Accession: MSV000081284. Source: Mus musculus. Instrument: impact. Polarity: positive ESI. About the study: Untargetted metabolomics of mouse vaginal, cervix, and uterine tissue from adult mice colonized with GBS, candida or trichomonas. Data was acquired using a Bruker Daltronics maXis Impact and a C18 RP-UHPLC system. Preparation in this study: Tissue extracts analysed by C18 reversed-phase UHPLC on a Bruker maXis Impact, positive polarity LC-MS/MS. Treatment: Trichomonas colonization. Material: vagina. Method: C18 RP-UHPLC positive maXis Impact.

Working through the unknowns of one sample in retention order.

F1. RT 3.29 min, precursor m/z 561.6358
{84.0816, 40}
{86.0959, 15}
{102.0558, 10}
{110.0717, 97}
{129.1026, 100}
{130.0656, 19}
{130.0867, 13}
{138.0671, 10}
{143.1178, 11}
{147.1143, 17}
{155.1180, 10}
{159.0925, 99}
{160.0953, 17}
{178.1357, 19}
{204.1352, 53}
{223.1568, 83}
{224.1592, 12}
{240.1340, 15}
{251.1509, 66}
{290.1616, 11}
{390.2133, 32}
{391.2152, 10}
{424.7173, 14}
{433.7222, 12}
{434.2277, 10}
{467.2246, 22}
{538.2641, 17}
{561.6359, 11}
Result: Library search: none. No formula scored well. Fragments with one fitting formula: 159.0925 C10H11N2+, 130.0656 C9H8N+, 102.0558 C4H8NO2+, 86.0959 C5H12N+, 84.0816 C5H10N+. Commonly read as 159.0925 (tryptophan immonium), 130.0656 (indole methylene), 86.0959 (leucine or isoleucine immonium), though other structures fit.

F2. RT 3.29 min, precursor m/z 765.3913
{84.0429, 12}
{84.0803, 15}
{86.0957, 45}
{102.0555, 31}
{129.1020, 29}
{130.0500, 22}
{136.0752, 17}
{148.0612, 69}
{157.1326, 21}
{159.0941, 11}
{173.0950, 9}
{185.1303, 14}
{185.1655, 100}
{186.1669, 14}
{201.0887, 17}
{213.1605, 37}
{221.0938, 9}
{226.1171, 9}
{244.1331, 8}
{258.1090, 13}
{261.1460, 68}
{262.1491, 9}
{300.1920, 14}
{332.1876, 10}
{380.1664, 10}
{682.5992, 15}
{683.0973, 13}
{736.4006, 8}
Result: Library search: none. No formula scored well. Fragments with one fitting formula: 130.0500 C5H8NO3+, 102.0555 C4H8NO2+, 84.0803 C5H10N+. Commonly read as 84.0803 (lysine or pipecolate immonium), though other structures fit.

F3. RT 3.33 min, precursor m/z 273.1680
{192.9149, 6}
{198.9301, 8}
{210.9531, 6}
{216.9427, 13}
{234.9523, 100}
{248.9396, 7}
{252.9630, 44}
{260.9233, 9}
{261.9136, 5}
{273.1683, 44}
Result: Reads as inorganic or metal-containing ion. Confidence 0.80.

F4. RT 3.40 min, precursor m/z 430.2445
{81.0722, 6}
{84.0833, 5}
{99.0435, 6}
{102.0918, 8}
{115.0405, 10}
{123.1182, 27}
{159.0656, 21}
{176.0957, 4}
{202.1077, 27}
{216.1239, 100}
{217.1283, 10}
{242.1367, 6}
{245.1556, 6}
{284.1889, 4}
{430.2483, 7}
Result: Likely COC(=O)CCC(=O)OCCN1C(C)(C)CC(OC(=O)CCC(=O)OC)CC1(C)C (C21H35NO8, [M+H]+). Confidence 0.77.
Fragment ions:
- 102.0918 C5H12NO+
- 115.0405 C5H7O3+ (*C(=O)CCC(=O)OC)
- 123.1182 C9H15+
- 159.0656 C7H11O4+ (*CCOC(=O)CCC(=O)OC)
- 202.1077 C9H16NO4+
- 216.1239 C10H18NO4+
- 430.2483 C21H36NO8+ (precursor)
Ranked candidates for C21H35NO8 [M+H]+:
- 0.77 COC(=O)CCC(=O)OCCN1C(C)(C)CC(OC(=O)CCC(=O)OC)CC1(C)C
- 0.23 none of these

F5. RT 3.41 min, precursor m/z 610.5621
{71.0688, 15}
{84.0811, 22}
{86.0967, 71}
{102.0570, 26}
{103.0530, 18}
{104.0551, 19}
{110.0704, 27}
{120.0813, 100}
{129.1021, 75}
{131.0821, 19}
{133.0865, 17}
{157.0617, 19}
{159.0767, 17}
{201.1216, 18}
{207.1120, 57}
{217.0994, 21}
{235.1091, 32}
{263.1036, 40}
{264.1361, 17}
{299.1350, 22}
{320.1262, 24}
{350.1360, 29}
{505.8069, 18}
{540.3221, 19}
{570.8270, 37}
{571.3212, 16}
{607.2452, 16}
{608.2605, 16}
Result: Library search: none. No formula scored well. Fragments with one fitting formula: 159.0767 C6H11N2O3+, 157.0617 C6H9N2O3+, 131.0821 C5H11N2O2+, 120.0813 C8H10N+, 86.0967 C5H12N+, 84.0811 C5H10N+. Commonly read as 120.0813 (phenylalanine immonium), 86.0967 (leucine or isoleucine immonium), 84.0811 (lysine or pipecolate immonium), though other structures fit.

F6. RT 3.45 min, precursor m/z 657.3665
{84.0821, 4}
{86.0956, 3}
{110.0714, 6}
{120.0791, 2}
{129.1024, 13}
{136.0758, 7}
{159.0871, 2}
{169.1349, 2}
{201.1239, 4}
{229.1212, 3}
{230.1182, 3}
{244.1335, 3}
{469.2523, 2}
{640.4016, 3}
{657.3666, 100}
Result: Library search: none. No formula scored well. Fragments with one fitting formula: 169.1349 C9H17N2O+, 110.0714 C5H8N3+, 84.0821 C5H10N+. Commonly read as 110.0714 (histidine immonium), 84.0821 (lysine or pipecolate immonium), though other structures fit.

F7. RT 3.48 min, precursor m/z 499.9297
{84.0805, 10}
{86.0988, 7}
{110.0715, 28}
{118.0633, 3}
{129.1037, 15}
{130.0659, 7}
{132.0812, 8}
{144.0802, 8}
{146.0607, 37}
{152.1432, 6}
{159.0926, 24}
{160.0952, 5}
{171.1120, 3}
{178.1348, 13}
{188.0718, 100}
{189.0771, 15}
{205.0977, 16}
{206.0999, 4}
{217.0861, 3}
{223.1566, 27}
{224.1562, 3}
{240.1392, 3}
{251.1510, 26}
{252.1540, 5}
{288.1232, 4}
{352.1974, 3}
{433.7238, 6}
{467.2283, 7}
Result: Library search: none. No formula scored well. Fragments with one fitting formula: 159.0926 C10H11N2+, 152.1432 C10H18N+, 132.0812 C9H10N+, 130.0659 C9H8N+, 129.1037 C6H13N2O+, 110.0715 C5H8N3+, 84.0805 C5H10N+. Commonly read as 159.0926 (tryptophan immonium), 110.0715 (histidine immonium), though other structures fit.

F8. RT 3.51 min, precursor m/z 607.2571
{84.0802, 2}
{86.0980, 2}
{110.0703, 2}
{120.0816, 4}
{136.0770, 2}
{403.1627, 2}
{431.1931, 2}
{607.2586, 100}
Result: Best ion formula, uncertain: C30H38F3N4O4S+. This scan alone may not settle the call. Confidence 0.67.
Fragment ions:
- 84.0802 C5H10N+
- 607.2586 C30H38F3N4O4S+ (precursor)
Ranked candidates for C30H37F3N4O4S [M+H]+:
- 0.14 C=CS(=O)(=O)NCC1CCN(C(=O)c2ccc(C(CC3CCCNC3)C(=O)NCc3ccc(C(F)(F)F)cc3)cc2)C1
- 0.86 none of these

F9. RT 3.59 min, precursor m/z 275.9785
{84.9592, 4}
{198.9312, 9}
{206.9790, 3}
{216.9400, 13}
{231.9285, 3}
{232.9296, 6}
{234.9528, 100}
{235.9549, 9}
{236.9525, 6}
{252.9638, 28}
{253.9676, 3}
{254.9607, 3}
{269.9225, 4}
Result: Reads as inorganic or metal-containing ion. Confidence 0.80.

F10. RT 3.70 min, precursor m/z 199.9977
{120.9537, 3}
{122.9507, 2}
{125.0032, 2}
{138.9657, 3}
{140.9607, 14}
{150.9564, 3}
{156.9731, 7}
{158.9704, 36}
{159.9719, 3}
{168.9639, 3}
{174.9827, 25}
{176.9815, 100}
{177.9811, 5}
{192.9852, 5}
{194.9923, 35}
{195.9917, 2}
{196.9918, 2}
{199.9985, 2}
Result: Reads as inorganic or metal-containing ion. Confidence 0.80.

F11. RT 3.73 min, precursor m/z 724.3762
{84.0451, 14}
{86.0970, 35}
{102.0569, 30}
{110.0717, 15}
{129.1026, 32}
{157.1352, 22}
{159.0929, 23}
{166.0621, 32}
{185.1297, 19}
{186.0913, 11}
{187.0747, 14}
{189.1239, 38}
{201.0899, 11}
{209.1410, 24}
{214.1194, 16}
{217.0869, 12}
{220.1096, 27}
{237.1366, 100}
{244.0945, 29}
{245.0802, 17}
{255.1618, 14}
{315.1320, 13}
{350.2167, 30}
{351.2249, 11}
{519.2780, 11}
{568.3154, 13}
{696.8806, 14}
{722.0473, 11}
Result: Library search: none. No formula scored well. Fragments with one fitting formula: 86.0970 C5H12N+, 84.0451 C4H6NO+. Commonly read as 86.0970 (leucine or isoleucine immonium), though other structures fit.

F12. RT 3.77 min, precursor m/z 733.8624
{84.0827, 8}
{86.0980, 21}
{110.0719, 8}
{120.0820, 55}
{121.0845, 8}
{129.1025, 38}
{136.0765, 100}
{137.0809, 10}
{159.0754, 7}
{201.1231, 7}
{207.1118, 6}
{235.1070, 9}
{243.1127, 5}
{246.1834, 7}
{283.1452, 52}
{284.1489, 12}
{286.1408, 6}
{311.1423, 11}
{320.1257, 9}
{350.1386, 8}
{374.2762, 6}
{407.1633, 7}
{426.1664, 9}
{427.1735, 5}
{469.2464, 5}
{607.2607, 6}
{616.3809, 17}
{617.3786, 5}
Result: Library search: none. No formula scored well. Fragments with one fitting formula: 136.0765 C8H10NO+, 120.0820 C8H10N+. Commonly read as 136.0765 (tyrosine immonium), 120.0820 (phenylalanine immonium), though other structures fit.

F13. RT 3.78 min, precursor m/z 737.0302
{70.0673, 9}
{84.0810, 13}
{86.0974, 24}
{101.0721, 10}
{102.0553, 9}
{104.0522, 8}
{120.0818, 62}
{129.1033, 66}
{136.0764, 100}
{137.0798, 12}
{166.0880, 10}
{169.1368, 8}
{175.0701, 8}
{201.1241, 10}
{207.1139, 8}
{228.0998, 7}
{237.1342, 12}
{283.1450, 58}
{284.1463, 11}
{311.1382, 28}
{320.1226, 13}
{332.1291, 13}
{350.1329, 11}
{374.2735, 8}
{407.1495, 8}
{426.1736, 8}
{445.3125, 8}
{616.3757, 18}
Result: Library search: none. No formula scored well. Fragments with one fitting formula: 129.1033 C6H13N2O+, 120.0818 C8H10N+, 102.0553 C4H8NO2+, 101.0721 C4H9N2O+, 86.0974 C5H12N+, 84.0810 C5H10N+. Commonly read as 120.0818 (phenylalanine immonium), 86.0974 (leucine or isoleucine immonium), though other structures fit.

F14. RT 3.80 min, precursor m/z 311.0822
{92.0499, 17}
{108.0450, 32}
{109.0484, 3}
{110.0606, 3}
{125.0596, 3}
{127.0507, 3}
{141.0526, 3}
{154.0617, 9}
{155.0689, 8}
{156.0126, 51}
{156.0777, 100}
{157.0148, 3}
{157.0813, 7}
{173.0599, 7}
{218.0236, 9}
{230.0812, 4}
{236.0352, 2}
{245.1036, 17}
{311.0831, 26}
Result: Likely Sulfadimethoxine, COc1cc(NS(=O)(=O)c2ccc(N)cc2)nc(OC)n1 (C12H14N4O4S, [M+H]+). Confidence 0.79.
Fragment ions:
- 92.0499 C6H6N+ (*c1ccc(N)cc1)
- 108.0450 C6H6NO+
- 154.0617 C6H8N3O2+ (*Nc1cc(OC)nc(OC)n1)
- 156.0126 C6H6NO2S+ (*S(=O)(=O)c1ccc(N)cc1)
- 156.0777 C6H10N3O2+ (*Nc1cc(OC)nc(OC)n1)
- 218.0236 C6H8N3O4S+ (*S(=O)(=O)Nc1cc(OC)nc(OC)n1)
- 245.1036 C12H13N4O2+ loss of H2O2S
- 311.0831 C12H15N4O4S+ (precursor)
Ranked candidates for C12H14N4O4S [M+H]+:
- 0.79 Sulfadimethoxine, COc1cc(NS(=O)(=O)c2ccc(N)cc2)nc(OC)n1
- 0.09 sulphamoprine, COc1cc(OC)nc(NS(=O)(=O)c2ccc(N)cc2)n1
- 0.05 Sulfadoxine, COc1ncnc(NS(=O)(=O)c2ccc(N)cc2)c1OC
- 0.07 none of these

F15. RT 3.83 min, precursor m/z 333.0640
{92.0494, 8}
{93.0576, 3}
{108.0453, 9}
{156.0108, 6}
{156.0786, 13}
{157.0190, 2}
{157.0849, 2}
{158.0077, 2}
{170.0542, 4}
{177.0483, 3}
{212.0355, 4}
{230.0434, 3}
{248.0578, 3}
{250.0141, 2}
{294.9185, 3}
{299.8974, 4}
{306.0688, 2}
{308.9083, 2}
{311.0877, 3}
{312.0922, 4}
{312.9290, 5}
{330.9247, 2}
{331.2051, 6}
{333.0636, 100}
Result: C12H14N4NaO4S+; most likely C12H14N4O4S as [M+Na]+. No structure assigned. Confidence 0.71.
Fragment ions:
- 92.0494 C6H6N+
- 93.0576 C6H7N+•
- 108.0453 C6H6NO+
- 156.0108 C4H4N4OS+•
- 156.0786 C9H11NNa+
- 157.0190 C4H5N4OS+
- 170.0542 C4H9N3NaO3+
- 177.0483 C9H9N2S+
- 212.0355 C7H11NNaO3S+
- 230.0434 C10H9NNaO4+
- 248.0578 C7H12N4O4S+•
- 250.0141 C7H7N4NaO3S+•
- 333.0636 C12H14N4NaO4S+ (precursor)
Ranked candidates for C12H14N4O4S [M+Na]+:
- 0.16 Sulfadoxine, COc1ncnc(NS(=O)(=O)c2ccc(N)cc2)c1OC
- 0.10 Sulfadimethoxine, COc1cc(NS(=O)(=O)c2ccc(N)cc2)nc(OC)n1
- 0.74 none of these

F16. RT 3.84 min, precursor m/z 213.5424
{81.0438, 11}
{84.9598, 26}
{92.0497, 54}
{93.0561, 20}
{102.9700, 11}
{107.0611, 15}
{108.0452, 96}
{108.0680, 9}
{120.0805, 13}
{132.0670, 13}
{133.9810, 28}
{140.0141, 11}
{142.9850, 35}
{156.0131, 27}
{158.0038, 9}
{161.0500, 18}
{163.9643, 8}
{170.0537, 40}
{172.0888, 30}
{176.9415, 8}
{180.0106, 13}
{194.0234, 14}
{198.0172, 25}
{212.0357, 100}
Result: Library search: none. No formula scored well.

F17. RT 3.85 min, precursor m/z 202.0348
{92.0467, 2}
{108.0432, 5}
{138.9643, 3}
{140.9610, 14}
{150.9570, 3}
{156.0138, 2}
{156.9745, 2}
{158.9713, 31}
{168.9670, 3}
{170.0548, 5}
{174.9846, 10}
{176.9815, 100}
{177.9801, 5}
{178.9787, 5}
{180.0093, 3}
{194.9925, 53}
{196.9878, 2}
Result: Reads as inorganic or metal-containing ion. Confidence 0.80.

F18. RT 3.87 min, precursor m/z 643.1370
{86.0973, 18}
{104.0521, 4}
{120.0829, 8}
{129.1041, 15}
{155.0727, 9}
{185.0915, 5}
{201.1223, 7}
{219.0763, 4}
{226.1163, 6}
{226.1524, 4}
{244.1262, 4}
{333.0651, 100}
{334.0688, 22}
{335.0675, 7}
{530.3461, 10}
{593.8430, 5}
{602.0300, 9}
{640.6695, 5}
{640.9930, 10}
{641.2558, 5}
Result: Best ion formula, uncertain: C24H28N8NaO8S2+. This scan alone may not settle the call. Confidence 0.78.
Fragment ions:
- 86.0973 C5H12N+
- 244.1262 C5H18N5O6+

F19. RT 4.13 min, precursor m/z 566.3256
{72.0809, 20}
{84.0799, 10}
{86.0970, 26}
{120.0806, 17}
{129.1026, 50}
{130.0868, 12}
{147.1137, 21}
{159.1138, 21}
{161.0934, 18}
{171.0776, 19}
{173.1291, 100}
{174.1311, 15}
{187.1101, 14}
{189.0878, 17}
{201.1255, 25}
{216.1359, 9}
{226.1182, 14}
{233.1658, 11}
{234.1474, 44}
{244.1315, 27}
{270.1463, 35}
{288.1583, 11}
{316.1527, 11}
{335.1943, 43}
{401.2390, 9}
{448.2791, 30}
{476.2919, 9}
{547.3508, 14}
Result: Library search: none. No formula scored well. Fragments with one fitting formula: 120.0806 C8H10N+, 86.0970 C5H12N+, 72.0809 C4H10N+. Commonly read as 120.0806 (phenylalanine immonium), 86.0970 (leucine or isoleucine immonium), though other structures fit.
